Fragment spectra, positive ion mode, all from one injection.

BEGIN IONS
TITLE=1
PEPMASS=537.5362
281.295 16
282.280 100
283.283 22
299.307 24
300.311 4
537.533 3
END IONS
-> Tentatively N-[2-(hexadecanoylamino)ethyl]hexadecanamide, CCCCCCCCCCCCCCCC(=O)NCCNC(=O)CCCCCCCCCCCCCCC or a related isomer (C34H68N2O2, [M+H]+). Likely class: Fatty Acyls. Confidence 0.68. Observed at 11.9 min.
Peaks: 281.295 C18H37N2+; 282.280 C18H36NO+; 299.307 C18H39N2O+; 537.533 C34H69N2O2+ (precursor)
Structure candidates for C34H68N2O2 [M+H]+, most likely first: N-[2-(hexadecanoylamino)ethyl]hexadecanamide, CCCCCCCCCCCCCCCC(=O)NCCNC(=O)CCCCCCCCCCCCCCC, p=68%; none of these, p=32%

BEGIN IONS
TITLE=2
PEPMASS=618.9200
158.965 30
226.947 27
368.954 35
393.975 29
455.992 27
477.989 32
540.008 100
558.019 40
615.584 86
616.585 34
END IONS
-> Likely inorganic or metal-containing ion. This scan alone may not settle the call. Confidence 0.78. Observed at 12.6 min.

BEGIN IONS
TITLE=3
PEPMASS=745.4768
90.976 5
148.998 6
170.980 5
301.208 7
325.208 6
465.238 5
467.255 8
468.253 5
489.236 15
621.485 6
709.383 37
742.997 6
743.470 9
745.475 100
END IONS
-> Ion formula C41H71NaO8P+; adduct and structure open. This scan alone may not settle the call. Observed at 13.0 min.

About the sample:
Source given for the study: food metagenome
Instrument: maXis
Run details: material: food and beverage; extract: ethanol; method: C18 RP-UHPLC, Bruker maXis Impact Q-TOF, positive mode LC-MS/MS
Data set: Global Foodomics dataset 3500
Tags: food
